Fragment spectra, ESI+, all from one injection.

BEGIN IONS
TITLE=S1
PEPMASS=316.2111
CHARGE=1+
60.081 116 C3H10N+
61.040 56
67.055 50 C5H7+
69.070 102 C5H9+
81.070 100 C6H9+
84.081 149 C5H10N+
85.028 273 C4H5O2+
86.060 54 C4H8NO+
86.096 484 C5H12N+
93.070 140 C7H9+
95.085 941 C7H11+
105.070 108 C8H9+
107.085 106 C8H11+
109.101 86 C8H13+
113.042 94
113.096 999 C7H13O+
124.076 56 C7H10NO+
132.102 46 C6H14NO2+
133.101 47 C10H13+
135.080 51 C9H11O+
149.060 162 C9H9O2+
155.106 97 C9H15O2+
157.133 156
185.129 99
188.092 53 C8H14NO4+
203.139 113
257.138 103 C13H21O5+ (loss of C3H9N)
316.211 953 C16H30NO5+ precursor
END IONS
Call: Ion formula probably C16H30NO5+. Elutes at 3.1 min.

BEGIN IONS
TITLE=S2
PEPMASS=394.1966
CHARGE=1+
70.029 37
74.024 43 C2H4NO2+
86.096 736 C5H12N+
87.055 25
88.039 24
120.081 967 C8H10N+
121.084 30
130.065 70 C9H8N+
132.102 47 C6H14NO2+
137.096 21
155.118 75 C8H15N2O+
165.091 40
166.086 201 C9H12NO2+
176.070 38
183.114 37
184.097 53 C9H14NO3+
189.102 54 C11H13N2O+
201.123 999 C9H17N2O3+
202.127 49
218.081 101 C12H12NO3+
229.118 133 C10H17N2O4+
235.108 878 C12H15N2O3+
236.111 44
262.075 62
263.102 101 C13H15N2O4+
279.171 33
292.059 22
330.180 23
END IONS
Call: Tentatively Leu-Phe-Asp, CC(C)CC(N)C(=O)NC(Cc1ccccc1)C(=O)NC(CC(=O)O)C(=O)O or a related isomer (C19H27N3O6, [M+H]+). Elutes at 3.1 min.

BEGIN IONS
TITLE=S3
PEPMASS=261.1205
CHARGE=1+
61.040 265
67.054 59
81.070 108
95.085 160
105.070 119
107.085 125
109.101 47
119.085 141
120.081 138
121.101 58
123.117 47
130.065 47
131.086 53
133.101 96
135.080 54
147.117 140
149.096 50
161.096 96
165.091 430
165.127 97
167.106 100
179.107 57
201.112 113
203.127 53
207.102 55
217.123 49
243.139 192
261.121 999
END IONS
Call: Low-mass fragments fit 165.127 C11H17O+, 149.096 C10H13O+, 135.080 C9H11O+, 133.101 C10H13+, 131.086 C10H11+, 123.117 C9H15+, 121.101 C9H13+, 120.081 C8H10N+, 119.085 C9H11+, 109.101 C8H13+, 107.085 C8H11+, 105.070 C8H9+, 95.085 C7H11+, 81.070 C6H9+, 67.054 C5H7+. Possible markers: 120.081 (phenylalanine immonium). Elutes at 3.1 min.

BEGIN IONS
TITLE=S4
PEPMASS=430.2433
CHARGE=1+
61.040 39
81.070 125 C6H9+
84.081 99 C5H10N+ tetrahydropyridinium (piperidine type)
95.085 43 C7H11+
99.044 42 C5H7O2+
102.091 39
109.065 34
114.066 153
115.039 140 C5H7O3+ (*C(=O)CCC(=O)OC)
119.085 38
123.117 264 C9H15+
133.101 83 C10H13+
159.065 175 C7H11O4+ (*CCOC(=O)CCC(=O)OC)
163.075 141 C10H11O2+
177.054 93 C10H9O3+
177.127 107 C12H17O+
216.123 999 C10H18NO4+
217.126 70
219.065 43 C12H11O4+
219.102 76 C13H15O3+
219.138 34
235.169 88 C15H23O2+
242.138 32
253.140 261
254.144 117
255.102 46
255.156 46
430.242 223 C21H36NO8+ precursor
END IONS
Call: Likely COC(=O)CCC(=O)OCCN1C(C)(C)CC(OC(=O)CCC(=O)OC)CC1(C)C (C21H35NO8, [M+H]+). This scan alone may not settle the call. Elutes at 3.1 min.
Possible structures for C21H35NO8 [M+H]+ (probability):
  COC(=O)CCC(=O)OCCN1C(C)(C)CC(OC(=O)CCC(=O)OC)CC1(C)C, p=0.72
  something else, p=0.28

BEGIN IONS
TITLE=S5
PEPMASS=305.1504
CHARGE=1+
56.050 40
61.011 54
70.065 506 C4H8N+
81.070 29
85.028 157 C4H5O2+
86.096 174 C5H12N+
95.085 39
98.060 66 C5H8NO+
104.053 176
112.076 999 C6H10NO+
113.079 36
116.071 282 C5H10NO2+
120.081 76 C8H10N+
121.101 29
122.027 62
132.102 158 C6H14NO2+
140.070 455 C7H10NO2+
146.063 166
162.091 35
167.106 23
174.058 63
185.117 35
201.094 51
203.070 28
227.127 23
228.105 23
242.120 28
288.126 48
END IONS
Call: Likely formula C16H20N2O4 ([M+H]+, ion C16H21N2O4+). Class: Carboxylic acids and derivatives. This scan alone may not settle the call. Elutes at 3.1 min.
Possible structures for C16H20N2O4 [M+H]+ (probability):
  CC(=O)N1CCCC1C(=O)NC(Cc1ccccc1)C(=O)O, p=0.15
  CC(=O)NC(Cc1ccccc1)C(=O)N1CCCC1C(=O)O, p=0.04
  something else, p=0.81

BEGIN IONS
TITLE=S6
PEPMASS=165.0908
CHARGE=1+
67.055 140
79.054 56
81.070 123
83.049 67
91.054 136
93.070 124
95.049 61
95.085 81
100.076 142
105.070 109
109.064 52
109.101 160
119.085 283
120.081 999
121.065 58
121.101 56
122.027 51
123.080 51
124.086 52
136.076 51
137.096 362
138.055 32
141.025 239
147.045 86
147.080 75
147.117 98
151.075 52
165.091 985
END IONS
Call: Precursor loses CO to 137.096, CH2O2 to 119.085, C2H4O2 to 105.070. Low-mass fragments fit 137.096 C9H13O+, 136.076 C8H10NO+, 124.086 C6H10N3+, 121.101 C9H13+, 121.065 C8H9O+, 120.081 C8H10N+, 119.085 C9H11+, 109.101 C8H13+, 105.070 C8H9+, 95.085 C7H11+, 93.070 C7H9+, 91.054 C7H7+, 83.049 C5H7O+, 81.070 C6H9+, 79.054 C6H7+, 67.055 C5H7+. Possible markers: 120.081 (phenylalanine immonium). Elutes at 3.1 min.

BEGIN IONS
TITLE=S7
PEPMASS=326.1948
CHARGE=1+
55.055 28
59.049 23
60.081 166 C3H10N+
67.054 53 C5H7+
81.033 26
81.070 26
85.028 329 C4H5O2+
93.070 64 C7H9+
95.085 299 C7H11+
105.070 26
117.054 29
123.080 999 C8H11O+
124.084 36
144.102 61 C7H14NO2+
145.049 71 C6H9O4+
165.091 83 C10H13O2+
183.101 254 C10H15O3+
326.196 928 C17H28NO5+ precursor
END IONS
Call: A weak lead: CAR 10:3;O, C17H27NO5, [M+H]+. Elutes at 3.1 min.

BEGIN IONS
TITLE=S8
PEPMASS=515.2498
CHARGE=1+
55.055 30
59.050 102 C3H7O+
83.061 86 C4H7N2+
83.086 29
84.044 224 C4H6NO+
86.096 137 C5H12N+
97.101 140 C7H13+
101.071 183 C4H9N2O+
103.075 39
125.096 286 C8H13O+
129.066 392 C5H9N2O2+
130.050 999 C5H8NO3+
131.070 155 C6H11O3+
137.060 139 C8H9O2+
142.122 141 C8H16NO+
147.076 364 C5H11N2O3+
168.138 76 C10H18NO+
170.060 497 C11H8NO+
173.056 20
187.108 47 C8H15N2O3+
253.155 59 C13H21N2O3+
254.138 82 C13H20NO4+
265.122 21
271.165 362 C13H23N2O4+
283.132 75 C18H19O3+
END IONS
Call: Likely formula C26H34N4O7 ([M+H]+, ion C26H35N4O7+). Class: Carboxylic acids and derivatives. Elutes at 3.2 min.

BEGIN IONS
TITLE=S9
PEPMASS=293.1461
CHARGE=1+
123.053 32 C4H8N2NaO+
124.037 18 C4H7NNaO2+
151.048 105 C5H8N2NaO2+
152.032 128 C5H7NNaO3+
169.058 128 C5H10N2NaO3+
248.125 12 C12H19NNaO3+ (loss of CH3NO)
275.135 8
276.120 127 C13H19NNaO4+ (loss of NH3)
277.123 8
293.146 999 C13H22N2NaO4+ precursor
END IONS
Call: A weak lead: FA 8:1 amide of glutamine, C13H22N2O4, [M+Na]+. Elutes at 3.2 min.

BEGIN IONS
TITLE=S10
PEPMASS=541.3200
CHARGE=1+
55.055 70 C4H7+
83.060 82 C4H7N2+
83.086 34
84.044 246 C4H6NO+
97.101 122 C7H13+
101.071 214 C4H9N2O+
125.096 286 C8H13O+
129.066 371 C5H9N2O2+
130.050 999 C5H8NO3+
131.053 24
142.123 121 C8H16NO+
147.076 435 C5H11N2O3+
173.056 30
225.160 23
253.155 31
254.138 122 C13H20NO4+
271.165 478 C13H23N2O4+
271.203 35
272.168 32
283.204 27
301.215 32
END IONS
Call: Ion formula probably C26H45N4O8+. Class: Carboxylic acids and derivatives. Elutes at 3.2 min.

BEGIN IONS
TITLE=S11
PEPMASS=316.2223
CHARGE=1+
55.055 65 C4H7+
83.060 87 C4H7N2+
83.086 30
84.044 259 C4H6NO+
84.081 27
97.101 130 C7H13+
101.071 210 C4H9N2O+
107.086 21
125.096 292 C8H13O+
129.066 384 C5H9N2O2+
130.050 999 C5H8NO3+
131.053 26
142.123 123 C8H16NO+
147.076 425 C5H11N2O3+
173.055 22
225.160 20
253.155 31
254.138 103
271.165 317 C13H23N2O4+ (loss of C2H7N)
END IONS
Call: Likely formula C15H26N2O4 ([M+NH4]+, ion C15H30N3O4+). Class: Carboxylic acids and derivatives. Elutes at 3.2 min.

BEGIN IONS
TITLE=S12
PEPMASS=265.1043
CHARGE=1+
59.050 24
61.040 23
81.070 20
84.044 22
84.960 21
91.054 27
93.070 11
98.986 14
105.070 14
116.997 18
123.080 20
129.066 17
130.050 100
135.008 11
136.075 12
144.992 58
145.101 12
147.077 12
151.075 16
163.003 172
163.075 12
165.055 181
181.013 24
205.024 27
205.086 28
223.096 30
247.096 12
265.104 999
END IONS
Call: Ion formula probably C12H18NaO5+. This scan alone may not settle the call. Elutes at 3.2 min.

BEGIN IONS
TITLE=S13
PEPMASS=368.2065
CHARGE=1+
60.081 212 C3H10N+
85.028 826 C4H5O2+
91.054 72 C7H7+
95.049 44 C6H7O+
105.070 127 C8H9+
107.049 104 C7H7O+
114.066 115
117.070 30
119.085 300 C9H11+
129.070 46 C10H9+
133.101 61 C10H13+
143.085 59 C11H11+
144.102 71 C7H14NO2+
145.065 44 C10H9O+
147.080 189 C10H11O+
157.050 45 C7H9O4+
161.096 199 C11H13O+
165.091 33 C10H13O2+
171.080 93 C12H11O+
189.091 231 C12H13O2+
193.120 194
199.021 37
207.101 42 C12H15O3+
249.112 27
263.128 27
270.221 37
291.122 39 C16H19O5+ (loss of C3H11NO)
368.207 999 C19H30NO6+ precursor
END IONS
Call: A weak lead: CAR 12:4;O2, C19H29NO6, [M+H]+. Elutes at 3.2 min.

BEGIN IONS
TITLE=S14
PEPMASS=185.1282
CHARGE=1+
61.040 23
72.081 54 C4H10N+
73.084 42
83.086 34
84.960 116
98.060 87 C5H8NO+ (loss of C4H9NO)
98.986 27
100.076 69 C5H10NO+ (loss of C4H7NO)
102.970 22
107.085 24
116.997 37
125.107 249 C7H13N2+ (loss of C2H4O2)
126.055 21
126.091 999 C7H12NO+ (loss of C2H5NO)
127.095 28
135.007 51
143.118 121 C7H15N2O+ (loss of C2H2O)
144.992 22
149.071 30
163.002 80
167.081 34
185.128 169 C9H17N2O2+ precursor
END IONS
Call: Likely formula C9H16N2O2 ([M+H]+, ion C9H17N2O2+). Elutes at 3.2 min.
Possible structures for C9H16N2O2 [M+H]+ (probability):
  N-[3-(2-oxopyrrolidin-1-yl)propyl]acetamide, CC(=O)NCCCN1CCCC1=O, p=0.26
  something else, p=0.74

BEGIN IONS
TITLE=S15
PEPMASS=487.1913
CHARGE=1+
61.040 639
85.028 32
97.065 42 C6H9O+
127.075 30
137.060 586 C8H9O2+
161.059 58 C10H9O2+
189.091 78 C12H13O2+
215.106 123 C14H15O2+
233.117 999 C14H17O3+
234.120 65
251.127 435 C14H19O4+
252.131 33
277.069 20
447.347 23
END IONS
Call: Ion formula probably C21H31N2O11+. This ion alone may not settle the call. Elutes at 3.2 min.

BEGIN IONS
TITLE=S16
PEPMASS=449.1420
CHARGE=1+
61.040 308
85.028 83 C4H5O2+
95.085 85 C7H11+
100.076 284
121.101 117 C9H13+
133.101 142 C10H13+
135.117 141 C10H15+
141.018 80 C6H5O4+
147.044 185 C9H7O2+
149.096 94 C10H13O+
149.132 95 C11H17+
153.018 245 C7H5O4+
159.116 138 C12H15+
169.133 346
171.029 96 C7H7O5+
175.148 95 C13H19+
177.127 107 C12H17O+
189.054 316 C11H9O3+
195.138 232 C12H19O2+
201.127 96 C14H17O+
203.143 118 C14H19O+
219.138 211 C14H19O2+
221.154 216 C14H21O2+
237.148 110 C14H21O3+
273.075 999 C15H13O5+
273.109 207 C14H18NaO4+
274.143 476
449.139 166 C20H26NaO10+ precursor
END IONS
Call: Likely formula C20H26O10 ([M+Na]+, ion C20H26NaO10+). This scan alone may not settle the call. Elutes at 3.2 min.

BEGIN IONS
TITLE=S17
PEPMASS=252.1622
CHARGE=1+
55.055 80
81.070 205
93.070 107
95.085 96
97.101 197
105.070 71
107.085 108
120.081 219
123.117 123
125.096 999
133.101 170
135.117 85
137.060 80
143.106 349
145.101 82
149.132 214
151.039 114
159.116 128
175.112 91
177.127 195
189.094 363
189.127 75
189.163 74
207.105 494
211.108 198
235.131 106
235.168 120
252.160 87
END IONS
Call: Precursor loses C2H7N to 207.105. Tentative formulas, best first: C11H26NO3S+ (72% of fragment height). Elutes at 3.3 min.

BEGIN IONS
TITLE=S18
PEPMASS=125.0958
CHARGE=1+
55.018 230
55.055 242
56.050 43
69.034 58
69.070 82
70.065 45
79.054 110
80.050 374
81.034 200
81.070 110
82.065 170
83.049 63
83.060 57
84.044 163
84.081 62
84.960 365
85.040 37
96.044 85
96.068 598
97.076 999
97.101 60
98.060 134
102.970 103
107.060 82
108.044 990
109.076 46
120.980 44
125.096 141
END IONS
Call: Composition C8H13O+; not identified further. Much of the strong signal is not assigned to this ion. Elutes at 3.3 min.

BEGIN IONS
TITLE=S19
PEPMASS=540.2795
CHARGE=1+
60.045 423 C2H6NO+
85.028 83 C4H5O2+
93.070 62 C7H9+
95.085 68 C7H11+
107.085 72 C8H11+
141.018 102 C6H5O4+
147.080 82 C10H11O+
149.132 226 C11H17+
161.096 86 C11H13O+
191.143 122 C13H19O+
225.164 109 C17H21+
243.174 144 C17H23O+
253.194 64 C19H25+
269.189 167 C19H25O+
271.205 160 C19H27O+
281.190 116 C20H25O+
287.200 123 C19H27O2+
299.200 287 C20H27O2+
311.200 90 C21H27O2+
317.210 999 C20H29O3+
318.213 117
328.227 157 C21H30NO2+
329.210 728 C21H29O3+
335.221 67 C20H31O4+
346.237 697 C21H32NO3+
347.240 66
364.248 795 C21H34NO4+
365.251 81
END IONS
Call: Ion formula probably C27H42NO10+. Elutes at 3.3 min.

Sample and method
Organism: Homo sapiens
Acquired on: Q Exactive
Preparation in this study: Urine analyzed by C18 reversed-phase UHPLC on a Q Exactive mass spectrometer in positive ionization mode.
Method: C18 RP-UHPLC positive mode, Q Exactive
Clinical group: type 1 diabetes
Material: urine
Project: SEED Grants - - Urine
MassIVE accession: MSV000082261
